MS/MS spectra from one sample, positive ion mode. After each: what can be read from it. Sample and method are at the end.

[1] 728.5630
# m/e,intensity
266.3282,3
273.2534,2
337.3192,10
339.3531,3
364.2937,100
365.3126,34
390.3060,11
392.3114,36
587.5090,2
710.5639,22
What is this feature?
Ion formula probably C41H79NO7P+. A better scan would help confirm this. Observed at 22.5 min.

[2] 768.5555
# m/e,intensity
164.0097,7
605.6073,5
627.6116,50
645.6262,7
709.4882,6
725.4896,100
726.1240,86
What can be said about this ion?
The ion is C41H80NNaO8P+. A better scan would help confirm this. Some main peaks are unassigned, so the spectrum may be mixed. Observed at 22.5 min.

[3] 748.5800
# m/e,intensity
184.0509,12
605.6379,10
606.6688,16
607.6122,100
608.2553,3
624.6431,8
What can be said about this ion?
Ion formula probably C41H81NO8P+. What was isolated is the M+2 isotope of that ion. Observed at 22.5 min.

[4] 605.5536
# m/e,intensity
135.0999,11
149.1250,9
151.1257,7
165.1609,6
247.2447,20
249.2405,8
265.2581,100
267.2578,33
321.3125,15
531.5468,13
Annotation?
Ion formula probably C39H73O4+. Some main peaks are unassigned, so the spectrum may be mixed. Observed at 22.5 min.

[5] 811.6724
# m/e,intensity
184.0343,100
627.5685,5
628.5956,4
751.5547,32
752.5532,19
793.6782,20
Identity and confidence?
Ion formula probably C47H92N2O6P+. A better scan would help confirm this. Some main peaks are unassigned, so the spectrum may be mixed. Observed at 22.6 min.

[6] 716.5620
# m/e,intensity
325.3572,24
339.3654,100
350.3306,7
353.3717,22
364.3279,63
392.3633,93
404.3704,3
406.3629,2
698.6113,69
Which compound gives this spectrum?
Ion formula probably C40H79NO7P+. A better scan would help confirm this. Observed at 22.6 min.

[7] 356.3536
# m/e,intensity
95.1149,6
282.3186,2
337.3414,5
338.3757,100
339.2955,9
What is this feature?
Ion formula probably C22H46NO2+. Some main peaks are unassigned, so the spectrum may be mixed. Observed at 22.6 min.

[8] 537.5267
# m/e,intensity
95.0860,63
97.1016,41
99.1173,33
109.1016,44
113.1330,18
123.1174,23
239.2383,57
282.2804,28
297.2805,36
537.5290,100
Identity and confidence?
Ranked ion formulas (unconfirmed): C35H69O3+, score 0.78. Top candidate: [M+H]+ of C35H68O3. If C35H69O3+: main product ions: 297.2805 C19H37O2+, 239.2383 C16H31O+, 123.1174 C9H15+, 113.1330 C8H17+, 109.1016 C8H13+, 99.1173 C7H15+, 97.1016 C7H13+, 95.0860 C7H11+. Observed at 22.7 min.

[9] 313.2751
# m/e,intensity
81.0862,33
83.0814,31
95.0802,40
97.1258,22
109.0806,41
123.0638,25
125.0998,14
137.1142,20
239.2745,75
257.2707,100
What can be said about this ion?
Ion formula probably C19H37O3+. Some main peaks are unassigned, so the spectrum may be mixed. Observed at 22.7 min.

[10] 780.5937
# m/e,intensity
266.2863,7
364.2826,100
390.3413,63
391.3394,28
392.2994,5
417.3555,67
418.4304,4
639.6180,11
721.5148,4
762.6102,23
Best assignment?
Ion formula probably C45H83NO7P+. Observed at 22.7 min.

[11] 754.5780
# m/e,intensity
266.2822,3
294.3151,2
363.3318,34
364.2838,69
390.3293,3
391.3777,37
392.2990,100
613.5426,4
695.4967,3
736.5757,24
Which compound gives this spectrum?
Ion formula probably C43H81NO7P+. Observed at 22.8 min.

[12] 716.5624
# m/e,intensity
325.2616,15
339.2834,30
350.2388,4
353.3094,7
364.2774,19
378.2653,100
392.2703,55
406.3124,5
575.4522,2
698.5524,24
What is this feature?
Ion formula probably C40H79NO7P+. Estimated probability 0.80. Observed at 22.8 min.
Peak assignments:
- 378.2653: C22H36NO4+
- 698.5524: C40H77NO6P+ loss of H2O

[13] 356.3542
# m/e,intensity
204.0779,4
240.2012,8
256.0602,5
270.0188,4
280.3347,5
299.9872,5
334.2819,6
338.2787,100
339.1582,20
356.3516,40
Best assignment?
Ion formula probably C22H46NO2+. Some main peaks are unassigned, so the spectrum may be mixed. Observed at 22.8 min.

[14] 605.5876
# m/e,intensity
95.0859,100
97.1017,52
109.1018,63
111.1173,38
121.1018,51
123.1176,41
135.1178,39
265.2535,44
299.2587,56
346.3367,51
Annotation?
Likely inorganic or metal-containing ion. A better scan would help confirm this. Estimated probability 0.78. Observed at 22.8 min.

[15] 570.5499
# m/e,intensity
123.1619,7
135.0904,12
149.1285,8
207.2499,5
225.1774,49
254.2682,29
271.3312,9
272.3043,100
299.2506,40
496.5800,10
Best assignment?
Ion formula probably C35H72NO4+. A better scan would help confirm this. Some main peaks are unassigned, so the spectrum may be mixed. Observed at 22.9 min.

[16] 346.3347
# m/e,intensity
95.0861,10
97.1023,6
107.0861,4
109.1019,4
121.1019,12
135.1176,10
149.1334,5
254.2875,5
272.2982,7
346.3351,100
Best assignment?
Small ions: 135.1176 C10H15+, 121.1019 C9H13+, 109.1019 C8H13+, 107.0861 C8H11+, 97.1023 C7H13+, 95.0861 C7H11+. Observed at 22.9 min.

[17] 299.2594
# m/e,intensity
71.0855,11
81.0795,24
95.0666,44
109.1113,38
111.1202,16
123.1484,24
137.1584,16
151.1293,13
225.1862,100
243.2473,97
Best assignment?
Ion formula probably C18H35O3+. Some main peaks are unassigned, so the spectrum may be mixed. Observed at 22.9 min.

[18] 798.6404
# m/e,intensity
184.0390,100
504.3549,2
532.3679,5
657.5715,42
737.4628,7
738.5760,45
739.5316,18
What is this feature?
The ion is C46H89NO7P+. A better scan would help confirm this. Observed at 22.9 min.

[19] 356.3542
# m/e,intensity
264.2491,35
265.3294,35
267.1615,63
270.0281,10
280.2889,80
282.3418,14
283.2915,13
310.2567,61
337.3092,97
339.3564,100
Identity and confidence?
The ion is C22H46NO2+. Some main peaks are unassigned, so the spectrum may be mixed. Observed at 23.0 min.

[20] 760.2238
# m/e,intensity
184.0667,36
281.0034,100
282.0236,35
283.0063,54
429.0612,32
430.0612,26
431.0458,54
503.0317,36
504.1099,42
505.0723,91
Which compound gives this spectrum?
Likely siloxane background ion. A better scan would help confirm this. Estimated probability 0.93. Observed at 23.0 min.

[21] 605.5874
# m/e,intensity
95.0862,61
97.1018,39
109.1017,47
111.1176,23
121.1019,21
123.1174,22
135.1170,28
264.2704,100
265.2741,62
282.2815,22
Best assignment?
Small ions: 123.1174 C9H15+, 121.1019 C9H13+, 111.1176 C8H15+, 109.1017 C8H13+, 97.1018 C7H13+, 95.0862 C7H11+. Observed at 23.0 min.

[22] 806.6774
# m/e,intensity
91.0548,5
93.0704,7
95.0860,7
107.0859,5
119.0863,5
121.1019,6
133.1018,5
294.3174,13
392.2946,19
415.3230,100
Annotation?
Small ions: 121.1019 C9H13+, 119.0863 C9H11+, 107.0859 C8H11+, 95.0860 C7H11+, 93.0704 C7H9+, 91.0548 C7H7+. Observed at 23.0 min.

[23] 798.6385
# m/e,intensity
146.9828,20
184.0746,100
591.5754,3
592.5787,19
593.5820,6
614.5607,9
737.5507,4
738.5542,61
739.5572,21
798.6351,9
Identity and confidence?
Ion formula probably C46H89NO7P+. A better scan would help confirm this. Observed at 23.1 min.

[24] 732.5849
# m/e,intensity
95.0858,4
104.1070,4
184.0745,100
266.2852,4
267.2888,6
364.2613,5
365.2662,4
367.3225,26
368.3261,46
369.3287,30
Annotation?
Ion formula probably C41H81NO7P+. What was isolated is the M+2 isotope of that ion. Estimated probability 0.75. Observed at 23.1 min.

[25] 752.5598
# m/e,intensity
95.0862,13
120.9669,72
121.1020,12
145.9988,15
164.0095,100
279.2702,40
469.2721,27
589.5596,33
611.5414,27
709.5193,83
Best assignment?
Ion formula probably C41H80NNaO7P+. A better scan would help confirm this. Estimated probability 0.87. Observed at 23.1 min.
Peak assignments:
- 95.0862: C7H11+
- 121.1020: C9H13+
- 145.9988: C2H6NNaO3P+
- 164.0095: C2H8NNaO4P+
- 279.2702: C19H35O+
- 469.2721: C23H43NaO6P+
- 589.5596: C39H73O3+
- 611.5414: C39H72NaO3+
- 709.5193: C39H75NaO7P+ loss of C2H5N

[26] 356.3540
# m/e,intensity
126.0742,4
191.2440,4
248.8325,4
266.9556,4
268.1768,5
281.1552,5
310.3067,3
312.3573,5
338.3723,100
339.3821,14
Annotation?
The ion is C22H46NO2+. A better scan would help confirm this. Some main peaks are unassigned, so the spectrum may be mixed. Observed at 23.2 min.

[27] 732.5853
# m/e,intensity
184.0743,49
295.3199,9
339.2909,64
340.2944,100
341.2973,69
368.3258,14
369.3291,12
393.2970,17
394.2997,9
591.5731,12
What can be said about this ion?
Ion formula probably C41H81NO7P+. What was isolated is the M+2 isotope of that ion. Observed at 23.2 min.

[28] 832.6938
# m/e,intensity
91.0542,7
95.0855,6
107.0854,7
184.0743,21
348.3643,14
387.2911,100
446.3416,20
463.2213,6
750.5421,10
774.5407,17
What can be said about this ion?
Small ions: 95.0855 C7H11+. Observed at 23.3 min.

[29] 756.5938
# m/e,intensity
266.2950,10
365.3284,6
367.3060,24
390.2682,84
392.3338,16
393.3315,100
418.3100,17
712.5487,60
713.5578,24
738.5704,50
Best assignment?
Ion C43H83NO7P+, likely [M+NH4]+ of C43H79O7P; structure open. Observed at 23.3 min.

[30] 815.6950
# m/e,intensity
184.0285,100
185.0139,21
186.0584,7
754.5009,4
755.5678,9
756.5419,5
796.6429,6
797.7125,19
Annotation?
Ion formula probably C47H94N2O6P+. What was isolated is the M+2 isotope of that ion. Observed at 23.4 min.

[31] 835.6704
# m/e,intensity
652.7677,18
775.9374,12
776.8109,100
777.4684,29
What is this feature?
The ion is C47H93N2NaO6P+. A better scan would help confirm this. Some main peaks are unassigned, so the spectrum may be mixed. Observed at 23.4 min.

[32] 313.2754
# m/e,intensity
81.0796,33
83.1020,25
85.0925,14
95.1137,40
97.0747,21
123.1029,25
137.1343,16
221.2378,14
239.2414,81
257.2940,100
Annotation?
The ion is C19H37O3+. A better scan would help confirm this. Some main peaks are unassigned, so the spectrum may be mixed. Observed at 23.4 min.

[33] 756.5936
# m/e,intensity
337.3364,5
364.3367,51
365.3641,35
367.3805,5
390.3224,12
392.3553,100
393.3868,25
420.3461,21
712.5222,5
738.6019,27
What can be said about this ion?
The ion is C43H83NO7P+. A better scan would help confirm this. Estimated probability 0.98. Observed at 23.5 min.
Peak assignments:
- 392.3553: C25H46NO2+

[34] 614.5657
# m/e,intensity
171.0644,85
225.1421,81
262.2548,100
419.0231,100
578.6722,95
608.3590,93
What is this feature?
Ion formula probably C37H74NO5+. What was isolated is the M+2 isotope of that ion. Observed at 23.5 min.

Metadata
Organism: Homo sapiens
Instrument: LTQ Orbitrap Velos
Run details: treatment: viral protein orf9b plasmid; time: 48 h; material: cells; strain: HEK293T
Study: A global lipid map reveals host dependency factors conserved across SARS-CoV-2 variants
